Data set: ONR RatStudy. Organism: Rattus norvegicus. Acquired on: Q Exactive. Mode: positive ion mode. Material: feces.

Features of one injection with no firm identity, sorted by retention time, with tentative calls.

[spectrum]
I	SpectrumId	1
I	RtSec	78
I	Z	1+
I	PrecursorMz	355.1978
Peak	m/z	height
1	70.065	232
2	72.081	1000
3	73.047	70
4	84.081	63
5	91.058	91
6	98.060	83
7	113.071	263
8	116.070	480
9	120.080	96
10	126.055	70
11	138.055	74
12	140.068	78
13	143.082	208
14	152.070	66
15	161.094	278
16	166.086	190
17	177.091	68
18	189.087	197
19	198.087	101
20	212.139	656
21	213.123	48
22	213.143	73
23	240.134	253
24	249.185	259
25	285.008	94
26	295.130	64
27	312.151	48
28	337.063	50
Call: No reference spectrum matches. Formula candidates: C16H27N4O5+ 0.16. By mass alone: 120.080 C8H10N+, 116.070 C5H10NO2+, 113.071 C5H9N2O+, 84.081 C5H10N+, 72.081 C4H10N+, 70.065 C4H8N+.

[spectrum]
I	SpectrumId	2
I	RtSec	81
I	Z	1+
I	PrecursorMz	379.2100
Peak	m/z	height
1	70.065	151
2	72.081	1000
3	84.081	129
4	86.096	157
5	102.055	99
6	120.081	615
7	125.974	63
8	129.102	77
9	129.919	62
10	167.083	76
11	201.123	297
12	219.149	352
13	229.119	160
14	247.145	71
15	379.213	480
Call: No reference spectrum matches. Formula: undetermined. By mass alone: 120.081 C8H10N+, 102.055 C4H8NO2+, 86.096 C5H12N+, 84.081 C5H10N+, 72.081 C4H10N+, 70.065 C4H8N+.

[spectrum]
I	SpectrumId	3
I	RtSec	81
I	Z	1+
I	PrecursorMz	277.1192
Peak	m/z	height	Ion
1	70.065	302	C4H8N+
2	72.081	107	C4H10N+
3	84.081	474	C5H10N+
4	86.097	325	C5H12N+
5	114.037	694
6	114.066	117
7	128.071	1000	C6H10NO2+
8	130.086	90	C6H12NO2+
9	132.048	128
10	140.071	92	C7H10NO2+
11	141.065	117	C6H9N2O2+
12	144.080	99	C10H10N+
13	148.076	245	C9H10NO+
14	157.050	140	C7H9O4+
15	166.086	258	C9H12NO2+
16	181.086	89	C10H13O3+ (C4H4N2O lost)
17	186.091	392	C12H12NO+ (C2H5NO3 lost)
18	188.070	104	C11H10NO2+ (C3H7NO2 lost)
19	209.998	106
20	213.007	112
21	213.923	351
22	218.080	91
23	230.081	212	C13H12NO3+ (CH5NO lost)
24	231.136	112
25	235.169	955
26	253.987	287
27	259.110	244
28	277.118	521	precursor
Call: Best ion formula, uncertain: C14H17N2O4+.

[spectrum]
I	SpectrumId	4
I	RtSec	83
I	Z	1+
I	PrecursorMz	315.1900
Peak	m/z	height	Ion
1	55.055	42	C4H7+
2	70.065	809	C4H8N+
3	72.081	292	C4H10N+
4	84.045	44	C4H6NO+
5	84.081	310	C5H10N+
6	86.096	398	C5H12N+
7	95.086	42	C7H11+
8	101.060	134	C5H9O2+
9	108.044	129	C6H6NO+
10	116.071	808	C5H10NO2+
11	123.044	45	C7H7O2+
12	129.102	117	C6H13N2O+
13	149.060	640	C9H9O2+
14	157.097	263	C7H13N2O2+
15	168.066	299	C8H10NO3+
16	169.133	139	C9H17N2O+
17	173.129	433	C8H17N2O2+
18	185.093	130	C8H13N2O3+
19	187.111	46	C13H15O+
20	197.128	52	C10H17N2O2+
21	201.124	103	C9H17N2O3+
22	215.139	177	C10H19N2O3+
23	228.159	41	C12H22NO3+ (C3H5NO2 lost)
24	229.155	290	C11H21N2O3+ (C4H6O2 lost)
25	234.113	44	C13H16NO3+ (C2H11NO2 lost)
26	278.101	40
27	296.111	47
28	315.191	1000	precursor
Call: Best ion formula, uncertain: C15H27N2O5+.

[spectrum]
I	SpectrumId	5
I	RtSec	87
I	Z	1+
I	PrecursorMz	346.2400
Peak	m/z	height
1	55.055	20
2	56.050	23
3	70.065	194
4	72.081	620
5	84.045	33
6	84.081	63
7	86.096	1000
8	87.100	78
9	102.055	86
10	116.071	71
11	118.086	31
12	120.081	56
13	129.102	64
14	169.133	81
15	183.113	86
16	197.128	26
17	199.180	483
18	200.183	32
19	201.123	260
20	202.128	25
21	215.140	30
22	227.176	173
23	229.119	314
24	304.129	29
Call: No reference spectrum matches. Formula: undetermined. By mass alone: 120.081 C8H10N+, 116.071 C5H10NO2+, 102.055 C4H8NO2+, 86.096 C5H12N+, 84.081 C5H10N+, 72.081 C4H10N+, 70.065 C4H8N+.

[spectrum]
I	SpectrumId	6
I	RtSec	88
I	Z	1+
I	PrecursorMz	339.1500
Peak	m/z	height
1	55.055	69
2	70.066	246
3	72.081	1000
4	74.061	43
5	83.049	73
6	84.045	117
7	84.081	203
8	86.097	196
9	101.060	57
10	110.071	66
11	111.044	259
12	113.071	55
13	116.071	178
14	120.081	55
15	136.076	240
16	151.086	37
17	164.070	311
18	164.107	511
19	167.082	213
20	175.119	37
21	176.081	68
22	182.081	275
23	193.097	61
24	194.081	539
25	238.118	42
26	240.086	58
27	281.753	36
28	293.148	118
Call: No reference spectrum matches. Formula candidates: C11H23N4O8+ 0.12. By mass alone: 136.076 C8H10NO+, 120.081 C8H10N+, 116.071 C5H10NO2+, 113.071 C5H9N2O+, 86.097 C5H12N+, 84.081 C5H10N+, 84.045 C4H6NO+, 72.081 C4H10N+, 70.066 C4H8N+, 55.055 C4H7+.

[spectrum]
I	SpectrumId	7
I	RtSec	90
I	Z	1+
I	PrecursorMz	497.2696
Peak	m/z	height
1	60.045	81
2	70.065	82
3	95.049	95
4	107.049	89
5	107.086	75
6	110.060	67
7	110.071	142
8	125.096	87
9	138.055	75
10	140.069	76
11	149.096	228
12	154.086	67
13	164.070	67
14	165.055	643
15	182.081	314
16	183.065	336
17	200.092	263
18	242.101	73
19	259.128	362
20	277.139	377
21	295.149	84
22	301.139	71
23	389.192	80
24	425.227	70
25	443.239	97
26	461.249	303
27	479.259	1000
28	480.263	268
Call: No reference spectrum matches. Formula: undetermined. Precursor loses H2O to 479.259, 2 H2O to 461.249. By mass alone: 107.086 C8H11+, 70.065 C4H8N+, 60.045 C2H6NO+.

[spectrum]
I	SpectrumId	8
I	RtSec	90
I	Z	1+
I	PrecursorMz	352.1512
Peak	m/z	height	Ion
1	56.050	59	C3H6N+
2	70.065	536	C4H8N+
3	72.081	310	C4H10N+
4	74.060	76	C3H8NO+
5	81.070	58	C6H9+
6	84.045	104	C4H6NO+
7	84.081	325	C5H10N+
8	86.097	419	C5H12N+
9	87.056	60	C3H7N2O+
10	95.086	75	C7H11+
11	101.071	56	C4H9N2O+
12	102.055	248	C4H8NO2+
13	112.076	60	C6H10NO+
14	116.070	105	C5H10NO2+
15	120.081	1000	C8H10N+
16	124.039	110	C6H6NO2+
17	129.102	119	C6H13N2O+
18	136.075	199	C8H10NO+
19	139.086	68	C7H11N2O+
20	141.066	788	C6H9N2O2+
21	159.077	655	C6H11N2O3+
22	166.086	829	C9H12NO2+
23	167.090	68
24	182.082	81	C9H12NO3+
25	187.071	505	C7H11N2O4+
26	187.145	57
27	230.140	449	C14H18N2O+•
28	259.132	55
Call: Tentatively Ala-Asp-Phe, CC(N)C(=O)NC(CC(=O)O)C(=O)NC(Cc1ccccc1)C(=O)O or a related isomer (C16H21N3O6, [M+H]+).
Candidates for C16H21N3O6 [M+H]+, with the chance of each: Ala-Asp-Phe, CC(N)C(=O)NC(CC(=O)O)C(=O)NC(Cc1ccccc1)C(=O)O 0.63; none of these 0.37

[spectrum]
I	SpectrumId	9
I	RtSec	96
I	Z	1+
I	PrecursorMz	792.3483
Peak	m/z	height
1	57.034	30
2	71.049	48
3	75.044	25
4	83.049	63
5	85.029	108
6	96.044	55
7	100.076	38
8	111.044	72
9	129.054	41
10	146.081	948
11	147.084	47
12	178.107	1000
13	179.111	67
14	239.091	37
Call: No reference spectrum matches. Formula: undetermined. By mass alone: 146.081 C6H12NO3+, 85.029 C4H5O2+, 83.049 C5H7O+.

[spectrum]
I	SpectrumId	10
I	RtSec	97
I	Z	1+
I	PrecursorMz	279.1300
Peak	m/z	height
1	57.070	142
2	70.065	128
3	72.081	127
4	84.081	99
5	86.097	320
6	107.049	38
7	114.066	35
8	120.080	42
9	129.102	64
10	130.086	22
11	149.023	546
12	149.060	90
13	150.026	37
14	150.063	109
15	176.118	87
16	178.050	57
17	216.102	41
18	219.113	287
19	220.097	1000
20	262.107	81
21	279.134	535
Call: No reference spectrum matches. Formula: undetermined. By mass alone: 86.097 C5H12N+, 84.081 C5H10N+, 72.081 C4H10N+, 70.065 C4H8N+, 57.070 C4H9+.

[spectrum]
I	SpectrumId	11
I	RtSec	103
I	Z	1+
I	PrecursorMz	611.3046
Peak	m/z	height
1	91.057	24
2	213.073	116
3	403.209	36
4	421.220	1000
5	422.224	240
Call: Tentatively H-Tyr-Leu-OH, CC(C)CC(NC(=O)C(N)Cc1ccc(O)cc1)C(=O)O or a related isomer (C15H22N2O4, [2M+Na]+). This ion alone may not settle the call.

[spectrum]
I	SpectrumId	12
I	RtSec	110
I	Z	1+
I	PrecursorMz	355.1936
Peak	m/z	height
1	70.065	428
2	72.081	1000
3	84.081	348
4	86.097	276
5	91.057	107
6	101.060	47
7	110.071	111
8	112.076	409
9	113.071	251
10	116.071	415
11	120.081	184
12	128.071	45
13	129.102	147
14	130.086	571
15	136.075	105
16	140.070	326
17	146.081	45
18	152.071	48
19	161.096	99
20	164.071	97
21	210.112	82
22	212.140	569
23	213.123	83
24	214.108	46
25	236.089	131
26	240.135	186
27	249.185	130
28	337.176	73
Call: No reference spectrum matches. Formula: undetermined. By mass alone: 120.081 C8H10N+, 116.071 C5H10NO2+, 113.071 C5H9N2O+, 86.097 C5H12N+, 84.081 C5H10N+, 72.081 C4H10N+, 70.065 C4H8N+.

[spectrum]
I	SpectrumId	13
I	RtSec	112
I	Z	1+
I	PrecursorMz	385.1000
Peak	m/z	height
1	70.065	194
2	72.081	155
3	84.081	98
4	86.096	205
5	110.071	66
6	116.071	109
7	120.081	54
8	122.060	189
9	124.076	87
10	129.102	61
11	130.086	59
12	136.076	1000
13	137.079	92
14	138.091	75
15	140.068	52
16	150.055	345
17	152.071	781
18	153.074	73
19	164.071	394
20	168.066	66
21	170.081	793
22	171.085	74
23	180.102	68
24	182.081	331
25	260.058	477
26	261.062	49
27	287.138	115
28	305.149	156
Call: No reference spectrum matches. Formula candidates: C15H21N4O4S2+ 0.09. By mass alone: 168.066 C8H10NO3+, 120.081 C8H10N+, 116.071 C5H10NO2+, 86.096 C5H12N+, 84.081 C5H10N+, 72.081 C4H10N+, 70.065 C4H8N+.

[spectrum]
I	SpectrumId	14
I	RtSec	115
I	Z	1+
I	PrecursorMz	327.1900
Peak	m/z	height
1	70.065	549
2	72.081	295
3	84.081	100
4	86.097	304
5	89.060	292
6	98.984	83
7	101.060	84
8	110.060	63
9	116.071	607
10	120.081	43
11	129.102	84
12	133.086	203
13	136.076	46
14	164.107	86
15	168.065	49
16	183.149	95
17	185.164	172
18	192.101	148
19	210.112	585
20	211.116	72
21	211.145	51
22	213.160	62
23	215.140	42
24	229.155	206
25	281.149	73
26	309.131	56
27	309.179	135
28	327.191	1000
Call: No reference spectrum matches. Formula candidates: C16H27N2O5+ 0.81. Top candidate: [M+H]+ of C16H26N2O5. Under C16H27N2O5+: fragments: 309.179 C16H25N2O4+, 281.149 C14H21N2O4+, 229.155 C11H21N2O3+, 215.140 C10H19N2O3+, 213.160 C11H21N2O2+, 211.145 C11H19N2O2+, 210.112 C11H16NO3+, 192.101 C11H14NO2+, 185.164 C10H21N2O+, 183.149 C10H19N2O+, 168.065 C8H10NO3+, 164.107 C10H14NO+, 136.076 C8H10NO+, 129.102 C6H13N2O+, 120.081 C8H10N+, 116.071 C5H10NO2+, 110.060 C6H8NO+, 101.060 C5H9O2+, 89.060 C4H9O2+, 86.097 C5H12N+, 84.081 C5H10N+, 72.081 C4H10N+, 70.065 C4H8N+. Precursor loses H2O to 309.179, C2H6O to 281.149.

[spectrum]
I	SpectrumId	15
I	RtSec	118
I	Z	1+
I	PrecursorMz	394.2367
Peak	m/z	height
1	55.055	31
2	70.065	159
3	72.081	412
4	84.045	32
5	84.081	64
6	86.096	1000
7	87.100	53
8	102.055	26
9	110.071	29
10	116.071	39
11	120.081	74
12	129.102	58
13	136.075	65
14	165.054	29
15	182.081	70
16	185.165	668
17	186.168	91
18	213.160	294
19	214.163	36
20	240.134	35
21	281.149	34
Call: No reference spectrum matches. Formula candidates: C17H36N3O5S+ 0.19. By mass alone: 120.081 C8H10N+, 86.096 C5H12N+, 84.081 C5H10N+, 72.081 C4H10N+, 70.065 C4H8N+.

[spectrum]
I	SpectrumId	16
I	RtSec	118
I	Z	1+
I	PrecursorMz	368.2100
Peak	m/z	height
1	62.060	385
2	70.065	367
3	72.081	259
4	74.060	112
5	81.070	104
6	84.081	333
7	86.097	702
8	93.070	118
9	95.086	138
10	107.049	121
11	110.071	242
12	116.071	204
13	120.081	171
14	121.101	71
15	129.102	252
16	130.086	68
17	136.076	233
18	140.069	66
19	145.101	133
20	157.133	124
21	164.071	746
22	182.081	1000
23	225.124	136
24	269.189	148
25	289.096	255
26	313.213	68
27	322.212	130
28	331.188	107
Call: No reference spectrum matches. Formula candidates: C19H31ClN3O2+ 0.12. By mass alone: 145.101 C11H13+, 120.081 C8H10N+, 116.071 C5H10NO2+, 95.086 C7H11+, 93.070 C7H9+, 86.097 C5H12N+, 84.081 C5H10N+, 81.070 C6H9+, 74.060 C3H8NO+, 72.081 C4H10N+, 70.065 C4H8N+, 62.060 C2H8NO+.

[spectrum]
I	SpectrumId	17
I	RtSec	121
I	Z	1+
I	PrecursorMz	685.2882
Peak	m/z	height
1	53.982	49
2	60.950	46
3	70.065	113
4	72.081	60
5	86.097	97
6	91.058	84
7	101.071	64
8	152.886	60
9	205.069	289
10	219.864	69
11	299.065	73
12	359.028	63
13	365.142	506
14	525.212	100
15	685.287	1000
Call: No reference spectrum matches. Formula: undetermined. By mass alone: 101.071 C4H9N2O+, 86.097 C5H12N+, 72.081 C4H10N+, 70.065 C4H8N+.

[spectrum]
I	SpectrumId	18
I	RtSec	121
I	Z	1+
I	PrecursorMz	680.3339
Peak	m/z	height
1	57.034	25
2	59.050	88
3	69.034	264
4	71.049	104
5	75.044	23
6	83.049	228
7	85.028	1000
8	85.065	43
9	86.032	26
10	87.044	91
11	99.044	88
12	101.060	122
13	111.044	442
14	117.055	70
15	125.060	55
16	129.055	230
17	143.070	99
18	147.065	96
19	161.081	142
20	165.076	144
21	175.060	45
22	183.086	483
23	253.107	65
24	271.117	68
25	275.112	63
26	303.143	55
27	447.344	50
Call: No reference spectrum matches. Formula candidates: C27H54NO18+ 0.30. By mass alone: 117.055 C5H9O3+, 99.044 C5H7O2+, 87.044 C4H7O2+, 85.028 C4H5O2+, 71.049 C4H7O+, 69.034 C4H5O+, 59.050 C3H7O+.

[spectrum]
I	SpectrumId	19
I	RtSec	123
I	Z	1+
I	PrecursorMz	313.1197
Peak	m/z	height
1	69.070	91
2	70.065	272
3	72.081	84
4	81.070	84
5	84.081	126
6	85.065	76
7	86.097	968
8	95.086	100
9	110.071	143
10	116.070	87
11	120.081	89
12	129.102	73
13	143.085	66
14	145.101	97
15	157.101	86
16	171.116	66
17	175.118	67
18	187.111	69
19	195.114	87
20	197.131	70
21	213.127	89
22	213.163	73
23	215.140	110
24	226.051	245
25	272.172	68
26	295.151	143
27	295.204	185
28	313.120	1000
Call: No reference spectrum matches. Formula: undetermined. By mass alone: 171.116 C13H15+, 157.101 C12H13+, 145.101 C11H13+, 143.085 C11H11+, 129.102 C6H13N2O+, 120.081 C8H10N+, 116.070 C5H10NO2+, 95.086 C7H11+, 86.097 C5H12N+, 84.081 C5H10N+, 81.070 C6H9+, 72.081 C4H10N+, 70.065 C4H8N+, 69.070 C5H9+.
